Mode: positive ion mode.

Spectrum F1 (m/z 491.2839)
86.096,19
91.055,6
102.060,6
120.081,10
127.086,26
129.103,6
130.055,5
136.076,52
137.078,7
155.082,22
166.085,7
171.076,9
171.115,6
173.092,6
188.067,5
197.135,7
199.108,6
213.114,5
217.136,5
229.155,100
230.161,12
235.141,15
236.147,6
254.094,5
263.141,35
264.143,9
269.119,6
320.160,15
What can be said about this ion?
Tentative composition C25H39N4O6+. This scan alone may not settle the call. (p = 0.87). Retention 155 s.
Chance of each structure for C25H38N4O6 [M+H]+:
- tyrosyl-l-valyl-l-prolyl-l-leucine, CC(C)CC(NC(=O)C1CCCN1C(=O)C(NC(=O)C(N)Cc1ccc(O)cc1)C(C)C)C(=O)O, p=18%
- CCC(C)C(NC(=O)C1CCCN1C(=O)C(NC(=O)C(N)Cc1ccc(O)cc1)C(C)C)C(=O)O (in silico), p=3%
- other, p=79%

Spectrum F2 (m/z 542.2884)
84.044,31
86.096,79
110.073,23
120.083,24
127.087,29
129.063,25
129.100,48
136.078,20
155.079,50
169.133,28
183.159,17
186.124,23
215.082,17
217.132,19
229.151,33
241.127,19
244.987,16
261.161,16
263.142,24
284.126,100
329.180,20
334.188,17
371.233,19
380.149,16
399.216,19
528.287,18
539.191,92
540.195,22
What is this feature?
Fragments with one fitting formula: 127.087 C6H11N2O+, 86.096 C5H12N+, 84.044 C4H6NO+. No formula scored well. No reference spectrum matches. Retention 156 s.

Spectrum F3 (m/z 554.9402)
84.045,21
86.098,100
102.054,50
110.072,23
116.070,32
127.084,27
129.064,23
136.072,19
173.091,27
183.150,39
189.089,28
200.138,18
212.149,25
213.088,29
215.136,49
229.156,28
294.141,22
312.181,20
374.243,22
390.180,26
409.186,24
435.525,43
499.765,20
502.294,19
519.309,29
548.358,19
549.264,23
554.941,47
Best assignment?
Fragments with one fitting formula: 116.070 C5H10NO2+, 102.054 C4H8NO2+, 86.098 C5H12N+. No formula scored well. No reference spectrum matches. Retention 156 s.

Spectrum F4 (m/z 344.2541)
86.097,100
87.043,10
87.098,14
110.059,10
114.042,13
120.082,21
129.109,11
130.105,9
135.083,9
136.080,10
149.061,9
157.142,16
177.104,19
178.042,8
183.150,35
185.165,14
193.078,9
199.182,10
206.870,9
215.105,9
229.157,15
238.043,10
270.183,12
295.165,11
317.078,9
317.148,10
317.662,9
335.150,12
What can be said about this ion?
Tentative composition C17H34N3O4+. This scan alone may not settle the call. (p = 0.89). Retention 157 s.
Chance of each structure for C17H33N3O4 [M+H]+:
- Leu-Val-Ile, CCC(C)C(NC(=O)C(NC(=O)C(N)CC(C)C)C(C)C)C(=O)O, p=4%
- Leu-Val-Leu, CC(C)CC(N)C(=O)NC(C(=O)NC(CC(C)C)C(=O)O)C(C)C, p=4%
- Ile-Val-Leu, CCC(C)C(N)C(=O)NC(C(=O)NC(CC(C)C)C(=O)O)C(C)C, p=3%
- other, p=89%

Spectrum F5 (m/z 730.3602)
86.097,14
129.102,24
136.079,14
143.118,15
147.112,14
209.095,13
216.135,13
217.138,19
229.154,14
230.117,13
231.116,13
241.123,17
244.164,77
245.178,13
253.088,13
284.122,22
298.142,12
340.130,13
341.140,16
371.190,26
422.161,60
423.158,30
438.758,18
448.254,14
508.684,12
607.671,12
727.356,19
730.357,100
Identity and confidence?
Fragments with one fitting formula: 147.112 C6H15N2O2+, 86.097 C5H12N+. No formula scored well. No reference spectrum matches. Retention 158 s.

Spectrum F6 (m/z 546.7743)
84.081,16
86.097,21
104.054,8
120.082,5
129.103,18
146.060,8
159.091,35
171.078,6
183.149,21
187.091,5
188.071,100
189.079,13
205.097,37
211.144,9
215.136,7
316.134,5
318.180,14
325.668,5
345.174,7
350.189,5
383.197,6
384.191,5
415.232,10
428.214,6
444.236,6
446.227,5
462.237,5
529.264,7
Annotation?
Fragments with one fitting formula: 159.091 C10H11N2+, 86.097 C5H12N+, 84.081 C5H10N+. No formula scored well. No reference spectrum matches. Retention 161 s.

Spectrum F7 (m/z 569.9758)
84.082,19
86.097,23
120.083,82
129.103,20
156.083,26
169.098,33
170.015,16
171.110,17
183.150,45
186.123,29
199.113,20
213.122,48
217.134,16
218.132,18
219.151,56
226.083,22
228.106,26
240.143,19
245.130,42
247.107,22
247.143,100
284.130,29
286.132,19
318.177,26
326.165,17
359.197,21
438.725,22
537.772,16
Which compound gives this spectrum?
Fragments with one fitting formula: 129.103 C6H13N2O+, 86.097 C5H12N+. No formula scored well. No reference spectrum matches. Retention 164 s.

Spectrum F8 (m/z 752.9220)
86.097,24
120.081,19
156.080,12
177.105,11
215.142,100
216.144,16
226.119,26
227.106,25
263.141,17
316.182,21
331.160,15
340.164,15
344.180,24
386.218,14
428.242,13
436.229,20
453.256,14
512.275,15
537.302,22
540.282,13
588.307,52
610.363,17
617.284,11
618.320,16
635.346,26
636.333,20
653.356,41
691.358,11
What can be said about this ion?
Fragments with one fitting formula: 120.081 C8H10N+, 86.097 C5H12N+. No formula scored well. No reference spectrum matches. Retention 166 s.

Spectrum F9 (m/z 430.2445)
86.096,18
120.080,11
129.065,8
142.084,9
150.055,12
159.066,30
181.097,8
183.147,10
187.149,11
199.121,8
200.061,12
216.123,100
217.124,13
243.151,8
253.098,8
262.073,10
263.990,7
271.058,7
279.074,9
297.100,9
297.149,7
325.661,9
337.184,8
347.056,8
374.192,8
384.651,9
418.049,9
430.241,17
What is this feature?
Tentative composition C21H36NO8+. This scan alone may not settle the call. (p = 0.78). Retention 166 s.

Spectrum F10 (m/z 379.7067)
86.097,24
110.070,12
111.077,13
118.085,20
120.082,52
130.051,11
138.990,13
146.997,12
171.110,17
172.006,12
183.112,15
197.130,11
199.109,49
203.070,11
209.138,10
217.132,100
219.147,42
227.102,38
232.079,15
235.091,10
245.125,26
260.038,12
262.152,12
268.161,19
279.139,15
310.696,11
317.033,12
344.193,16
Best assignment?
Fragments with one fitting formula: 120.082 C8H10N+, 86.097 C5H12N+. No formula scored well. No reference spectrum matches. Retention 167 s.

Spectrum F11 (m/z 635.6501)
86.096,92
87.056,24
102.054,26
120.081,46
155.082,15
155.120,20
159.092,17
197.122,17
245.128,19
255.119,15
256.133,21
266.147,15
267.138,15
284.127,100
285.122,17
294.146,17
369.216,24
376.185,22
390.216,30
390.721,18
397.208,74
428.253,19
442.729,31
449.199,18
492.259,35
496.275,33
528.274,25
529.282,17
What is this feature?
Fragments with one fitting formula: 120.081 C8H10N+, 87.056 C3H7N2O+, 86.096 C5H12N+. No formula scored well. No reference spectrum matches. Retention 168 s.

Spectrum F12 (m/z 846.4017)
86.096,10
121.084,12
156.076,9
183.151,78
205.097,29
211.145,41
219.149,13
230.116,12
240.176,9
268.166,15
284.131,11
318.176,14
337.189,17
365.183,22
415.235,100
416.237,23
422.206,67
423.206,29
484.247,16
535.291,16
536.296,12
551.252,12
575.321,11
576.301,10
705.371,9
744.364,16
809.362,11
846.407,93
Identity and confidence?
Fragments with one fitting formula: 156.076 C6H10N3O2+, 86.096 C5H12N+. No formula scored well. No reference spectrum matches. Retention 169 s.

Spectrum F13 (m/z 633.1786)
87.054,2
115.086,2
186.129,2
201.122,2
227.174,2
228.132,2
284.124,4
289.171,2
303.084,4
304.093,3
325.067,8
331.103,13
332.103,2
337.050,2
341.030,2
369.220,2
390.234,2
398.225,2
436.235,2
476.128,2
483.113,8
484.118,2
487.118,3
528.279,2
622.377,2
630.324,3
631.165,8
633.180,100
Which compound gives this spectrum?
Fragments with one fitting formula: 115.086 C5H11N2O+. No formula scored well. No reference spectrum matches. Retention 170 s.

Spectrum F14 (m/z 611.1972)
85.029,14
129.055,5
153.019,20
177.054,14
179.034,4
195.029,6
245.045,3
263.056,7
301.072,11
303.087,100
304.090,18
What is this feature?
Tentatively Hesperidin, COc1ccc(C2CC(=O)c3c(O)cc(OC4OC(COC5OC(C)C(O)C(O)C5O)C(O)C(O)C4O)cc3O2)cc1O or a related isomer (C28H34O15, [M+H]+). Class: Flavonoids. (p = 0.52). Retention 171 s.
Chance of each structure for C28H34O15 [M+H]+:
- Hesperidin, COc1ccc(C2CC(=O)c3c(O)cc(OC4OC(COC5OC(C)C(O)C(O)C5O)C(O)C(O)C4O)cc3O2)cc1O, p=52%
- Neohesperidin, COc1ccc(C2CC(=O)c3c(O)cc(OC4OC(CO)C(O)C(O)C4OC4OC(C)C(O)C(O)C4O)cc3O2)cc1O, p=15%
- other, p=33%

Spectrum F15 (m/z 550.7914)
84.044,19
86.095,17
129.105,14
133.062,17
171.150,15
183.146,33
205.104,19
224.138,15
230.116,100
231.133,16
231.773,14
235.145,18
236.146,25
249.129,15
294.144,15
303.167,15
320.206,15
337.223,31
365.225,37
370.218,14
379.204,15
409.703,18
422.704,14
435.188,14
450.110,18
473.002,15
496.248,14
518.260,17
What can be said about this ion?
Fragments with one fitting formula: 171.150 C9H19N2O+, 84.044 C4H6NO+. No formula scored well. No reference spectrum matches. Retention 175 s.

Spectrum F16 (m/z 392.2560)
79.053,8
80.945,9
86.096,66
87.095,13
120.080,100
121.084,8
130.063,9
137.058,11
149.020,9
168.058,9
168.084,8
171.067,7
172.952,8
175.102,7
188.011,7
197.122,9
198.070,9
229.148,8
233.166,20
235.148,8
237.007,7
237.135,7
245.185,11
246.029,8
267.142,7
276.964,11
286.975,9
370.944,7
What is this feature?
Likely formula C21H33N3O4 ([M+H]+, ion C21H34N3O4+). (p = 0.78). Retention 177 s.
Chance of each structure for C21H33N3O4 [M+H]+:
- Leu-Phe-Leu, CC(C)CC(N)C(=O)NC(Cc1ccccc1)C(=O)NC(CC(C)C)C(=O)O, p=10%
- Leu-Leu-Phe, CC(C)CC(N)C(=O)NC(CC(C)C)C(=O)NC(Cc1ccccc1)C(=O)O, p=8%
- Ile-Phe-Ile, CCC(C)C(N)C(=O)NC(Cc1ccccc1)C(=O)NC(C(=O)O)C(C)CC, p=5%
- Leu-Phe-Ile, CCC(C)C(NC(=O)C(Cc1ccccc1)NC(=O)C(N)CC(C)C)C(=O)O, p=5%
- Phe-Leu-Leu, CC(C)CC(NC(=O)C(CC(C)C)NC(=O)C(N)Cc1ccccc1)C(=O)O, p=4%
- other, p=68%

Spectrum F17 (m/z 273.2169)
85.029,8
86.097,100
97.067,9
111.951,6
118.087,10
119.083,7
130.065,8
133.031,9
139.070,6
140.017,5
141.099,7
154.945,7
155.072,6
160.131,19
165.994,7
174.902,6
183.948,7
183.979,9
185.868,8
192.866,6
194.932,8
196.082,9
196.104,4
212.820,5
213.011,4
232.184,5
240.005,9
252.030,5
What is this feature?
Likely formula C14H28N2O3 ([M+H]+, ion C14H29N2O3+). Class: Carboxylic acids and derivatives. (p = 0.77). Retention 178 s.

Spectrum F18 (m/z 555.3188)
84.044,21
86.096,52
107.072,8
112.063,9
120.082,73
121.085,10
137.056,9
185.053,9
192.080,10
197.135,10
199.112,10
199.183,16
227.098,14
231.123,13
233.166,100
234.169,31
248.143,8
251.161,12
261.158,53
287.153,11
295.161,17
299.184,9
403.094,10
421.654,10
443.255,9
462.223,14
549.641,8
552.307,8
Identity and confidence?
Tentative composition C30H43N4O6+. (p = 0.57). Retention 182 s.

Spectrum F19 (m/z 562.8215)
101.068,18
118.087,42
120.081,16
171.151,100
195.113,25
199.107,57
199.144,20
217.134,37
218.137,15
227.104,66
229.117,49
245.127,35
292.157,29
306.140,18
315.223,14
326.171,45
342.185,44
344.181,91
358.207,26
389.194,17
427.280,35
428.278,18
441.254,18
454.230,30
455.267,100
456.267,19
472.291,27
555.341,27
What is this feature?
Fragments with one fitting formula: 120.081 C8H10N+, 118.087 C5H12NO2+. No formula scored well. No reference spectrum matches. Retention 185 s.

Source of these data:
Sample origin: Lactobacillus vaginalis
Acquired on: maXis
Time: 72 h anaerobic incubation
Extract: methanol
Strain: Lactobacillus vaginalis EX336960VC05
Method: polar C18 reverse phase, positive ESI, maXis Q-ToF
Medium: fecal culture medium with bile salts
Material: bacterial culture
Study: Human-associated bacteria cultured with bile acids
